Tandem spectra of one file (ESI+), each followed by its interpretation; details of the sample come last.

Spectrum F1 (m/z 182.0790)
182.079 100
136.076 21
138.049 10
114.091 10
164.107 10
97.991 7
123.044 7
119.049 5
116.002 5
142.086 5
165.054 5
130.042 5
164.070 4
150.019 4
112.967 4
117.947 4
Ion C7H13NNaO3+, likely [M+Na]+ of C7H13NO3; structure open. It comes off at 1.0 min.

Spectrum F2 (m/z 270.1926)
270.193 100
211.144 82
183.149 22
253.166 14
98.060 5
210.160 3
[M+H]+ of C12H23N5O2; a weak lead is cyclo(L-Leu-Arg), CC(C)CC1NC(=O)C(CCCNC(=N)N)NC1=O or something close to it. It comes off at 1.0 min.
Annotated peaks: 98.060 = C5H8NO+ loss of C7H16N4O; 183.149 = C10H19N2O+ loss of C2H5N3O; 211.144 = C11H19N2O2+ loss of CH5N3; 253.166 = C12H21N4O2+ loss of NH3; 270.193 = C12H24N5O2+ (precursor)
Structure candidates for C12H23N5O2 [M+H]+, most likely first: 36% cyclo(L-Leu-Arg), CC(C)CC1NC(=O)C(CCCNC(=N)N)NC1=O; 8% CCC(C)C1NC(=O)C(CCCNC(=N)N)NC1=O (in silico); 56% other

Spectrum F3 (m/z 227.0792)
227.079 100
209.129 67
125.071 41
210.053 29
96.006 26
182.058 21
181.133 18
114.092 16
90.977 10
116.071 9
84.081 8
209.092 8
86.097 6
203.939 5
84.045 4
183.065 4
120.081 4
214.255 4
The ion is C11H12N2NaO2+. Class: Indoles and derivatives. It comes off at 1.0 min.
Annotated peaks: 84.045 = C4H6NO+ loss of C7H6NNaO; 84.081 = C5H10N+ loss of C6H2NNaO2; 96.006 = C2H3NNaO2+ loss of C9H9N; 116.071 = C5H10NO2+ loss of C6H2NNa; 120.081 = C8H10N+ loss of C3H2NNaO2; 125.071 = C6H9N2O+ loss of C5H3NaO; 182.058 = C10H9NNaO+ loss of CH3NO; 210.053 = C11H9NNaO2+ loss of NH3; 227.079 = C11H12N2NaO2+ (precursor)

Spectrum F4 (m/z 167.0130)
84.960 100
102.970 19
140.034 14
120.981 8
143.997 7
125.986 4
Reads as calcium adduct ion (CaC5H7N2O2+). It comes off at 1.1 min.

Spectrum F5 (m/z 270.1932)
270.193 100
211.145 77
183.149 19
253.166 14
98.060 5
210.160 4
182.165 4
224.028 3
[M+H]+ of C12H23N5O2; a weak lead is cyclo(L-Leu-Arg), CC(C)CC1NC(=O)C(CCCNC(=N)N)NC1=O or something close to it. It comes off at 1.1 min.
Annotated peaks: 98.060 = C5H8NO+ loss of C7H16N4O; 182.165 = C10H20N3+ loss of C2H4N2O2; 183.149 = C10H19N2O+ loss of C2H5N3O; 210.160 = C11H20N3O+ loss of CH4N2O; 211.145 = C11H19N2O2+ loss of CH5N3; 253.166 = C12H21N4O2+ loss of NH3; 270.193 = C12H24N5O2+ (precursor)
Structure candidates for C12H23N5O2 [M+H]+, most likely first: 36% cyclo(L-Leu-Arg), CC(C)CC1NC(=O)C(CCCNC(=N)N)NC1=O; 8% CCC(C)C1NC(=O)C(CCCNC(=N)N)NC1=O (in silico); 56% other

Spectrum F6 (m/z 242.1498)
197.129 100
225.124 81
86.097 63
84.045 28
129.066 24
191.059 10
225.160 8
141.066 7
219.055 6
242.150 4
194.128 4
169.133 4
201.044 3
[M+H]+ of C11H19N3O3; a weak lead is CC(C)CC1NC(=O)C(CCC(N)=O)NC1=O or something close to it. It comes off at 1.1 min.
Annotated peaks: 84.045 = C4H6NO+ loss of C7H14N2O2; 86.097 = C5H12N+ loss of C6H8N2O3; 129.066 = C5H9N2O2+ loss of C6H11NO; 141.066 = C6H9N2O2+ loss of C5H11NO; 197.129 = C10H17N2O2+ loss of CH3NO; 225.124 = C11H17N2O3+ loss of NH3; 242.150 = C11H20N3O3+ (precursor)
Structure candidates for C11H19N3O3 [M+H]+, most likely first: 63% CC(C)CC1NC(=O)C(CCC(N)=O)NC1=O; 3% 3-(5-butan-2-yl-3,6-dioxopiperazin-2-yl)propanamide, CCC(C)C1NC(=O)C(CCC(N)=O)NC1=O (in silico); 34% other

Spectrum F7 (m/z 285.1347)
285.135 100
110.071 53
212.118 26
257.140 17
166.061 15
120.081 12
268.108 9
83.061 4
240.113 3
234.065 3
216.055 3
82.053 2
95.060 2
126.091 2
[M+H]+ of C15H16N4O2; probably CYCLO(-HIS-PHE), O=C1NC(Cc2cnc[nH]2)C(=O)NC1Cc1ccccc1 or a near isomer. It comes off at 1.1 min.
Annotated peaks: 83.061 = C4H7N2+; 110.071 = C5H8N3+ loss of C10H9NO2; 120.081 = C8H10N+ loss of C7H7N3O2; 166.061 = C7H8N3O2+ loss of C8H9N; 212.118 = C13H14N3+ loss of C2H3NO2; 240.113 = C14H14N3O+ loss of CH3NO; 257.140 = C14H17N4O+ loss of CO; 268.108 = C15H14N3O2+ loss of NH3; 285.135 = C15H17N4O2+ (precursor)
Structure candidates, most likely first: 71% CYCLO(-HIS-PHE), O=C1NC(Cc2cnc[nH]2)C(=O)NC1Cc1ccccc1 as [M+H]+; 9% Phe-his, NC(Cc1ccccc1)C(=O)NC(Cc1cnc[nH]1)C(=O)O as [M+H-H2O]+; 20% other

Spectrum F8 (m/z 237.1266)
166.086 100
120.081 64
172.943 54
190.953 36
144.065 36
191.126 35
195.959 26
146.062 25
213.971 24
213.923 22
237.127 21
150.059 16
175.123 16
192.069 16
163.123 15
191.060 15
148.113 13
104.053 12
Precursor loses C2H7N to 192.069, C3H9NO2 to 146.062. It comes off at 1.1 min.

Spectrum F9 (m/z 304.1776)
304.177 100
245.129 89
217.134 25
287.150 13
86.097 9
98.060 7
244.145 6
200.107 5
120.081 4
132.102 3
[M+H]+ of C15H21N5O2; probably N=C(N)NCCCC1NC(=O)C(Cc2ccccc2)NC1=O or a near isomer. It comes off at 1.1 min.
Annotated peaks: 86.097 = C5H12N+; 98.060 = C5H8NO+; 120.081 = C8H10N+ loss of C7H12N4O2; 200.107 = C13H14NO+ loss of C2H8N4O; 217.134 = C13H17N2O+ loss of C2H5N3O; 244.145 = C14H18N3O+ loss of CH4N2O; 245.129 = C14H17N2O2+ loss of CH5N3; 287.150 = C15H19N4O2+ loss of NH3; 304.177 = C15H22N5O2+ (precursor)
Structure candidates for C15H21N5O2 [M+H]+, most likely first: 74% N=C(N)NCCCC1NC(=O)C(Cc2ccccc2)NC1=O; 26% other

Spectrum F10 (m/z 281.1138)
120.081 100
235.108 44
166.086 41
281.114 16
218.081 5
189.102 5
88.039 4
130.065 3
[M+H]+ of C13H16N2O5; best candidate, uncertain: beta-aspartyl-phenylalanine, NC(CC(=O)NC(Cc1ccccc1)C(=O)O)C(=O)O. It comes off at 1.3 min.
Annotated peaks: 88.039 = C3H6NO2+ loss of C10H11NO3; 120.081 = C8H10N+ loss of C5H7NO5; 166.086 = C9H12NO2+ loss of C4H5NO3; 189.102 = C11H13N2O+ loss of C2H4O4; 218.081 = C12H12NO3+ loss of CH5NO2; 235.108 = C12H15N2O3+ loss of CH2O2; 281.114 = C13H17N2O5+ (precursor)
Structure candidates for C13H16N2O5 [M+H]+, most likely first: 60% beta-aspartyl-phenylalanine, NC(CC(=O)NC(Cc1ccccc1)C(=O)O)C(=O)O; 5% Asp-Phe, NC(CC(=O)O)C(=O)NC(Cc1ccccc1)C(=O)O; 35% other

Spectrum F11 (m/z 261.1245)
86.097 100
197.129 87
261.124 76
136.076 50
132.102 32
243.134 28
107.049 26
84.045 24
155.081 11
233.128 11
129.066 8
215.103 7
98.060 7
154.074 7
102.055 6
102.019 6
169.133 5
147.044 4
[M+H]+ of C14H16N2O3; probably cyclo(tyrosyl-prolyl), O=C1NC(Cc2ccc(O)cc2)C(=O)N2CCCC12 or a near isomer. It comes off at 1.4 min.
Annotated peaks: 84.045 = C4H6NO+ loss of C10H11NO2; 86.097 = C5H12N+ loss of C9H5NO3; 98.060 = C5H8NO+ loss of C9H9NO2; 102.019 = C3H4NO3+ loss of C11H13N; 102.055 = C4H8NO2+ loss of C10H9NO; 107.049 = C7H7O+ loss of C7H10N2O2; 129.066 = C5H9N2O2+ loss of C9H8O; 136.076 = C8H10NO+ loss of C6H7NO2; 155.081 = C7H11N2O2+ loss of C7H6O; 233.128 = C13H17N2O2+ loss of CO; 261.124 = C14H17N2O3+ (precursor)
Structure candidates for C14H16N2O3 [M+H]+, most likely first: 86% cyclo(tyrosyl-prolyl), O=C1NC(Cc2ccc(O)cc2)C(=O)N2CCCC12; 5% O=C1NC2CCCN(C2=O)C1Cc1ccc(O)cc1; 9% other

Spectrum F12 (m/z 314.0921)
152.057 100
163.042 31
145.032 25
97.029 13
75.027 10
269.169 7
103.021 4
Likely CSCC1OC(n2cnc3c(=O)[nH]c(N)nc32)C(O)C1O (C11H15N5O4S, [M+H]+). It comes off at 1.4 min.
Annotated peaks: 75.027 = C3H7S+; 97.029 = C5H5O2+; 103.021 = C4H7OS+; 145.032 = C6H9O2S+ loss of C5H7N5O2; 152.057 = C5H6N5O+ protonated guanine; 163.042 = C6H11O3S+ (piece *C1OC(CSC)C(O)C1O)
Structure candidates for C11H15N5O4S [M+H]+, most likely first: 75% CSCC1OC(n2cnc3c(=O)[nH]c(N)nc32)C(O)C1O; 25% other

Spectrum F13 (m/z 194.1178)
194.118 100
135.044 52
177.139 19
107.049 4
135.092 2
The ion is C11H16NO2+. This scan alone may not settle the call. It comes off at 1.4 min.
Annotated peaks: 107.049 = C7H7O+ loss of C4H9NO; 135.044 = C8H7O2+ loss of C3H9N; 194.118 = C11H16NO2+ (precursor)

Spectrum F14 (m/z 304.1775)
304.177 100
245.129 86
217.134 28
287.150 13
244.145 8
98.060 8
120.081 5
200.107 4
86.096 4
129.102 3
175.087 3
[M+H]+ of C15H21N5O2; probably N=C(N)NCCCC1NC(=O)C(Cc2ccccc2)NC1=O or a near isomer. It comes off at 1.4 min.
Annotated peaks: 86.096 = C5H12N+; 98.060 = C5H8NO+; 120.081 = C8H10N+ loss of C7H12N4O2; 200.107 = C13H14NO+ loss of C2H8N4O; 217.134 = C13H17N2O+ loss of C2H5N3O; 244.145 = C14H18N3O+ loss of CH4N2O; 245.129 = C14H17N2O2+ loss of CH5N3; 287.150 = C15H19N4O2+ loss of NH3; 304.177 = C15H22N5O2+ (precursor)
Structure candidates for C15H21N5O2 [M+H]+, most likely first: 75% N=C(N)NCCCC1NC(=O)C(Cc2ccccc2)NC1=O; 25% other

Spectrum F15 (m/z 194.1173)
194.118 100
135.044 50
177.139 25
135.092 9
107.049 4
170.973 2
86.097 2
The ion is C11H16NO2+. This scan alone may not settle the call. It comes off at 1.5 min.
Annotated peaks: 107.049 = C7H7O+ loss of C4H9NO; 135.044 = C8H7O2+ loss of C3H9N; 194.118 = C11H16NO2+ (precursor)

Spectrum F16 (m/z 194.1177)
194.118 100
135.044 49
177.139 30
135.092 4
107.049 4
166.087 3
The ion is C11H16NO2+. This scan alone may not settle the call. It comes off at 1.6 min.
Annotated peaks: 107.049 = C7H7O+ loss of C4H9NO; 135.044 = C8H7O2+ loss of C3H9N; 166.087 = C9H12NO2+ loss of C2H4; 194.118 = C11H16NO2+ (precursor)

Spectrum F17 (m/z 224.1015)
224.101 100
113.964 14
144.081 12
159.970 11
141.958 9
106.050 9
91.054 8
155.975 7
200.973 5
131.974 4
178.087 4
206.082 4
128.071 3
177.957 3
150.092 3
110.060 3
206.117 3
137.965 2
Likely inorganic or metal-containing ion. It comes off at 1.6 min.

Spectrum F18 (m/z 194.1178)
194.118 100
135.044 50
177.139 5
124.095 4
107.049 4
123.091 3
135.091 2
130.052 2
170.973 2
The ion is C11H16NO2+. This scan alone may not settle the call. It comes off at 1.7 min.
Annotated peaks: 107.049 = C7H7O+ loss of C4H9NO; 135.044 = C8H7O2+ loss of C3H9N; 194.118 = C11H16NO2+ (precursor)

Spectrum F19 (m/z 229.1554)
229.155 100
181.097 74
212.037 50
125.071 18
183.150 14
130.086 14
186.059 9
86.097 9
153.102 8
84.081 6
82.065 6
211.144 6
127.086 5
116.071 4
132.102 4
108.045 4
Ion C11H21N2O3+, likely [M+H]+ of C11H20N2O3; structure open. Class: Carboxylic acids and derivatives. It comes off at 1.7 min.
Annotated peaks: 82.065 = C5H8N+ loss of C6H13NO3; 84.081 = C5H10N+ loss of C6H11NO3; 86.097 = C5H12N+ loss of C6H9NO3; 108.045 = C6H6NO+ loss of C5H15NO2; 116.071 = C5H10NO2+ loss of C6H11NO; 125.071 = C6H9N2O+ loss of C5H12O2; 127.086 = C6H11N2O+ loss of C5H10O2; 130.086 = C6H12NO2+ loss of C5H9NO; 132.102 = C6H14NO2+ loss of C5H7NO; 153.102 = C8H13N2O+ loss of C3H8O2; 181.097 = C9H13N2O2+ loss of C2H8O; 183.150 = C10H19N2O+ loss of CH2O2; 211.144 = C11H19N2O2+ loss of H2O; 229.155 = C11H21N2O3+ (precursor)

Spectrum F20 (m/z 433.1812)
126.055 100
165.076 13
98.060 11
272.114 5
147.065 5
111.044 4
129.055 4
Tentative composition C18H29N2O10+. It comes off at 1.7 min.
Annotated peaks: 98.060 = C5H8NO+; 126.055 = C6H8NO2+; 147.065 = C6H11O4+; 165.076 = C6H13O5+; 272.114 = C12H18NO6+ loss of C6H11NO4

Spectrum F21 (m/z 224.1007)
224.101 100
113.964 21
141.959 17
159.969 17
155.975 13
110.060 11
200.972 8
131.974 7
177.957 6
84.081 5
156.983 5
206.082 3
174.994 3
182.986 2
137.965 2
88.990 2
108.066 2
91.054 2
Likely inorganic or metal-containing ion. It comes off at 1.8 min.

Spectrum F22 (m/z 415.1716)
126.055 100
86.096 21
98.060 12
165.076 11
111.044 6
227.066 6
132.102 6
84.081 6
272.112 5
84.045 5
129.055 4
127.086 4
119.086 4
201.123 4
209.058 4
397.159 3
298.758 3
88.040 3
Tentative composition C18H27N2O9+. Another ion of the same compound would help confirm this. It comes off at 1.8 min.
Annotated peaks: 84.045 = C4H6NO+; 84.081 = C5H10N+; 86.096 = C5H12N+; 98.060 = C5H8NO+; 111.044 = C6H7O2+; 126.055 = C6H8NO2+; 129.055 = C6H9O3+; 132.102 = C6H14NO2+; 165.076 = C6H13O5+; 227.066 = C9H11N2O5+ loss of C9H16O4; 272.112 = C12H18NO6+ loss of C6H9NO3

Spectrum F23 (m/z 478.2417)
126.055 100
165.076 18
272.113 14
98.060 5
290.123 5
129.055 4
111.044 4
Candidate ion formulas, none certain: C23H37NNaO8+ (score 0.14, explains 88%); C25H36NO8+ (score 0.08, explains 87%). It comes off at 1.9 min.

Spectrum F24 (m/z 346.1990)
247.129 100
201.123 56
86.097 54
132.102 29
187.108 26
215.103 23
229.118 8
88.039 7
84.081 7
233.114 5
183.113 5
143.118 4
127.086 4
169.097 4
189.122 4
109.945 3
Tentative composition C15H28N3O6+. It comes off at 1.9 min.
Annotated peaks: 84.081 = C5H10N+; 86.097 = C5H12N+; 88.039 = C3H6NO2+; 127.086 = C6H11N2O+; 132.102 = C6H14NO2+; 143.118 = C7H15N2O+; 183.113 = C9H15N2O2+ loss of C6H13NO4; 187.108 = C8H15N2O3+ loss of C7H13NO3; 201.123 = C9H17N2O3+ loss of C6H11NO3; 215.103 = C9H15N2O4+ loss of C6H13NO2; 229.118 = C10H17N2O4+ loss of C5H11NO2; 233.114 = C9H17N2O5+ loss of C6H11NO; 247.129 = C10H19N2O5+ loss of C5H9NO
Structure candidates for C15H27N3O6 [M+H]+, most likely first: 4% Leu-Asp-Val, CC(C)CC(N)C(=O)NC(CC(=O)O)C(=O)NC(C(=O)O)C(C)C; 4% Ile-Asp-Val, CCC(C)C(N)C(=O)NC(CC(=O)O)C(=O)NC(C(=O)O)C(C)C; 4% Val-Asp-Ile, CCC(C)C(NC(=O)C(CC(=O)O)NC(=O)C(N)C(C)C)C(=O)O; 3% Val-Asp-Leu, CC(C)CC(NC(=O)C(CC(=O)O)NC(=O)C(N)C(C)C)C(=O)O; 85% other

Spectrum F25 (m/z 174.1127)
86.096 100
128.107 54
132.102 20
[M+H]+ of C8H15NO3; a weak lead is N-acetyl-l-leucine, CC(=O)NC(CC(C)C)C(=O)O or something close to it. It comes off at 1.9 min.
Annotated peaks: 86.096 = C5H12N+ loss of C3H4O3; 128.107 = C7H14NO+ loss of CH2O2; 132.102 = C6H14NO2+ loss of C2H2O
Structure candidates for C8H15NO3 [M+H]+, most likely first: 63% N-acetyl-l-leucine, CC(=O)NC(CC(C)C)C(=O)O; 6% N-Acetyl-allo-isoleucine, CCC(C)C(NC(C)=O)C(=O)O; 6% N-acetyl-d-norleucine, CCCCC(NC(C)=O)C(=O)O; 25% other

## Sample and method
Source: Bacillus subtilis
Acquired on: Q Exactive
Project: Bacillus-Fungus interaction IV
